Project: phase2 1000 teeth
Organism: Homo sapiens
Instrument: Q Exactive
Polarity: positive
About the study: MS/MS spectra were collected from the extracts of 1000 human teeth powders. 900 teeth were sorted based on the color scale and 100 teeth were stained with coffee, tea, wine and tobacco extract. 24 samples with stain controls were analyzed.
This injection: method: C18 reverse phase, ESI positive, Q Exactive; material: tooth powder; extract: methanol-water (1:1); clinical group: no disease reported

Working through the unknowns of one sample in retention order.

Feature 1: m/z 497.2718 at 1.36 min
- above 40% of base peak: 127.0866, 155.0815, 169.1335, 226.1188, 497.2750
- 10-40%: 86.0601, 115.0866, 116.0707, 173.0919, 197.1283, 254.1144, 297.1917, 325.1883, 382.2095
Fragments with one fitting formula: 173.0919 C7H13N2O3+, 169.1335 C9H17N2O+, 155.0815 C7H11N2O2+, 127.0866 C6H11N2O+, 116.0707 C5H10NO2+, 115.0866 C5H11N2O+, 86.0601 C4H8NO+.

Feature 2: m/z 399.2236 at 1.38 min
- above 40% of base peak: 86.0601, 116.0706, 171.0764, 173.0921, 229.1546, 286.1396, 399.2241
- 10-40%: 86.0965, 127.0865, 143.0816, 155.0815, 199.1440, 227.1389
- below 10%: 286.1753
Ion formula probably C18H31N4O6+.
Peaks: 399.2241 precursor | 286.1753 C13H24N3O4+ | 286.1396 C12H20N3O5+ | 229.1546 C11H21N2O3+ | 227.1389 C11H19N2O3+ | 199.1440 C10H19N2O2+ | 173.0921 C7H13N2O3+ | 171.0764 C7H11N2O3+ | 155.0815 C7H11N2O2+ | 143.0816 C6H11N2O2+ | 127.0865 C6H11N2O+ | 116.0706 C5H10NO2+ | 86.0965 C5H12N+ | 86.0601 C4H8NO+

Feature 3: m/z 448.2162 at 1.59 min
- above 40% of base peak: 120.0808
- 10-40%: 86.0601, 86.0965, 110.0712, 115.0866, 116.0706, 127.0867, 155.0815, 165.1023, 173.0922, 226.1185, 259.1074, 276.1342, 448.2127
[M+H]+ of C21H29N5O6; a weak lead is NC(=O)CCC(NC(=O)C(N)Cc1ccccc1)C(=O)NCC(=O)N1CCCC1C(=O)O or something close to it. Class: Polypeptides.
Peaks: 276.1342 C14H18N3O3+ | 259.1074 C14H15N2O3+ | 226.1185 C10H16N3O3+ | 173.0922 C7H13N2O3+ | 165.1023 C9H13N2O+ | 155.0815 C7H11N2O2+ | 127.0867 C6H11N2O+ | 120.0808 C8H10N+ | 116.0706 C5H10NO2+ | 115.0866 C5H11N2O+ | 110.0712 C5H8N3+ | 86.0965 C5H12N+ | 86.0601 C4H8NO+
Structure candidates for C21H29N5O6 [M+H]+, most likely first: NC(=O)CCC(NC(=O)C(N)Cc1ccccc1)C(=O)NCC(=O)N1CCCC1C(=O)O 0.59 | something else 0.41

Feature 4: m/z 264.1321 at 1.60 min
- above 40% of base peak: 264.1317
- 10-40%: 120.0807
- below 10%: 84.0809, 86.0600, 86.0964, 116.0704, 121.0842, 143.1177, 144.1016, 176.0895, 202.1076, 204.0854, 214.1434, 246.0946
Ion formula probably C11H19N3NaO3+. Class: Carboxylic acids and derivatives. This ion alone may not settle the call.
Peaks: 264.1317 precursor | 202.1076 C10H15N2NaO+• | 144.1016 C7H14NO2+ | 143.1177 C7H15N2O+ | 120.0807 C8H10N+ | 116.0704 C5H10NO2+ | 86.0964 C5H12N+ | 86.0600 C4H8NO+ | 84.0809 C5H10N+

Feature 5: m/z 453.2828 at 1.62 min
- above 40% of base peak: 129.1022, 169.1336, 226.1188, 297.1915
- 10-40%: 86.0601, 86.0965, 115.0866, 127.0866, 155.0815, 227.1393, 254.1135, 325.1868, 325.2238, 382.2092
Ion formula probably C21H37N6O5+.
Peaks: 382.2092 C17H28N5O5+ loss of C4H9N | 325.2238 C16H29N4O3+ | 325.1868 C15H25N4O4+ | 297.1915 C14H25N4O3+ | 254.1135 C11H16N3O4+ | 227.1393 C11H19N2O3+ | 226.1188 C10H16N3O3+ | 169.1336 C9H17N2O+ | 155.0815 C7H11N2O2+ | 129.1022 C6H13N2O+ | 127.0866 C6H11N2O+ | 115.0866 C5H11N2O+ | 86.0965 C5H12N+ | 86.0601 C4H8NO+

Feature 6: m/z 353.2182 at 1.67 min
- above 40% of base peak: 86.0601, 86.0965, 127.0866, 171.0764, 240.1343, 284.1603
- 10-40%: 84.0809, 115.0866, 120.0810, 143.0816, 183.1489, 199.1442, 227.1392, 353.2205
Likely formula C17H28N4O4 ([M+H]+, ion C17H29N4O4+). Class: Carboxylic acids and derivatives.
Peaks: 353.2205 precursor | 284.1603 C13H22N3O4+ loss of C4H7N | 240.1343 C11H18N3O3+ | 227.1392 C11H19N2O3+ | 199.1442 C10H19N2O2+ | 183.1489 C10H19N2O+ | 171.0764 C7H11N2O3+ | 143.0816 C6H11N2O2+ | 127.0866 C6H11N2O+ | 120.0810 C8H10N+ | 115.0866 C5H11N2O+ | 86.0965 C5H12N+ | 86.0601 C4H8NO+ | 84.0809 C5H10N+

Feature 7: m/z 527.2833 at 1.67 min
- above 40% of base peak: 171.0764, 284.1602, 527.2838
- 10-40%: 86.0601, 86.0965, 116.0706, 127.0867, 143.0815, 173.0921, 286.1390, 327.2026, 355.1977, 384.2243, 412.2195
Ion formula probably C23H39N6O8+.
Peaks: 527.2838 precursor | 412.2195 C18H30N5O6+ | 384.2243 C17H30N5O5+ | 355.1977 C16H27N4O5+ | 286.1390 C12H20N3O5+ | 284.1602 C13H22N3O4+ | 173.0921 C7H13N2O3+ | 171.0764 C7H11N2O3+ | 143.0815 C6H11N2O2+ | 127.0867 C6H11N2O+ | 116.0706 C5H10NO2+ | 86.0965 C5H12N+ | 86.0601 C4H8NO+

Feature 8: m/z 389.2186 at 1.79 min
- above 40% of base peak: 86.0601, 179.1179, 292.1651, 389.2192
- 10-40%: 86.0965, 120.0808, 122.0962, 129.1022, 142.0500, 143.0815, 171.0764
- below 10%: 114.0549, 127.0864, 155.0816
Fragments with one fitting formula: 171.0764 C7H11N2O3+, 155.0816 C7H11N2O2+, 143.0815 C6H11N2O2+, 142.0500 C6H8NO3+, 129.1022 C6H13N2O+, 122.0962 C8H12N+, 120.0808 C8H10N+, 114.0549 C5H8NO2+, 86.0965 C5H12N+, 86.0601 C4H8NO+. Commonly read as 86.0965 (leucine or isoleucine immonium), though other structures fit.

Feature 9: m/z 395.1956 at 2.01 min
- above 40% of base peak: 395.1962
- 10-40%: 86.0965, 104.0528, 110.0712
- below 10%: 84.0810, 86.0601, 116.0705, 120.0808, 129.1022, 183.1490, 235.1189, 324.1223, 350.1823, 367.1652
The ion is C23H27N2O4+.
Peaks: 395.1962 precursor | 367.1652 C21H23N2O4+ loss of C2H4 | 324.1223 C19H18NO4+ loss of C4H9N | 183.1490 C10H19N2O+ | 129.1022 C6H13N2O+ | 120.0808 C8H10N+ | 116.0705 C5H10NO2+ | 86.0965 C5H12N+ | 86.0601 C4H8NO+ | 84.0810 C5H10N+

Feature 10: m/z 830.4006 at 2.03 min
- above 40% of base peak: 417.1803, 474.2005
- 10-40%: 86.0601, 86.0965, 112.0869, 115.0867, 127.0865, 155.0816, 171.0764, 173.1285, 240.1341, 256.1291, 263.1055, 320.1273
Fragments with one fitting formula: 173.1285 C8H17N2O2+, 171.0764 C7H11N2O3+, 155.0816 C7H11N2O2+, 127.0865 C6H11N2O+, 115.0867 C5H11N2O+, 112.0869 C5H10N3+, 86.0965 C5H12N+, 86.0601 C4H8NO+. Commonly read as 86.0965 (leucine or isoleucine immonium), though other structures fit.

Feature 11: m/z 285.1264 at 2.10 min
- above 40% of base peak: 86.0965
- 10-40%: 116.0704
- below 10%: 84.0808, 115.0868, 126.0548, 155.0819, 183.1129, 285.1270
Tentatively Articaine, CCCNC(C)C(=O)Nc1c(C)csc1C(=O)OC (C13H20N2O3S, [M+H]+). Class: Thiophenes.
Peaks: 285.1270 precursor | 183.1129 C9H15N2O2+ | 155.0819 C7H11N2O2+ | 126.0548 C6H8NO2+ | 116.0704 C5H10NO2+ | 115.0868 C5H11N2O+ | 86.0965 C5H12N+ | 84.0808 C5H10N+
Structure candidates for C13H20N2O3S [M+H]+, most likely first: Articaine, CCCNC(C)C(=O)Nc1c(C)csc1C(=O)OC 0.53 | N-(4-sulfamoylphenyl)heptanamide, CCCCCCC(=O)Nc1ccc(S(N)(=O)=O)cc1 0.03 | something else 0.44

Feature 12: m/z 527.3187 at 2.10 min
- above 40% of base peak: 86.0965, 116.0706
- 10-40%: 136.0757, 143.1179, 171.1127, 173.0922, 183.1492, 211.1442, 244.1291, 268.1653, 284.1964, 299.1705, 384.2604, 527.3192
Ion formula probably C24H43N6O7+.
Peaks: 527.3192 precursor | 384.2604 C18H34N5O4+ | 299.1705 C13H23N4O4+ | 284.1964 C14H26N3O3+ | 268.1653 C13H22N3O3+ | 244.1291 C10H18N3O4+ | 211.1442 C11H19N2O2+ | 183.1492 C10H19N2O+ | 173.0922 C7H13N2O3+ | 171.1127 C8H15N2O2+ | 143.1179 C7H15N2O+ | 136.0757 C8H10NO+ | 116.0706 C5H10NO2+ | 86.0965 C5H12N+

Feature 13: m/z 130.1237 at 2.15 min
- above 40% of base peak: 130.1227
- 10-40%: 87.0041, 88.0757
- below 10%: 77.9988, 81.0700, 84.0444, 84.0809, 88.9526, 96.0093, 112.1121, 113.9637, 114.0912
Losses from the precursor: C3H6 to 88.0757, C2H6O to 84.0809. Fragments with one fitting formula: 112.1121 C7H14N+, 88.0757 C4H10NO+, 84.0809 C5H10N+.

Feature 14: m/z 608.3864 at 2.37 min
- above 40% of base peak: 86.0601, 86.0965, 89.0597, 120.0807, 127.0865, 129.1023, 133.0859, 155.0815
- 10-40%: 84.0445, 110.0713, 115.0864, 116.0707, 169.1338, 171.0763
The ion is C26H58NO14+. A better scan would help confirm this.
Peaks: 133.0859 C6H13O3+ | 89.0597 C4H9O2+

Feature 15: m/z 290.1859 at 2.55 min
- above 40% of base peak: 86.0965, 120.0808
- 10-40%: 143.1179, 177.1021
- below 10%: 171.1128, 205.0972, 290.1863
Ion formula probably C16H24N3O2+. A better scan would help confirm this.
Peaks: 290.1863 precursor | 205.0972 C11H13N2O2+ loss of C5H11N | 177.1021 C10H13N2O+ | 171.1128 C8H15N2O2+ | 143.1179 C7H15N2O+ | 120.0808 C8H10N+ | 86.0965 C5H12N+
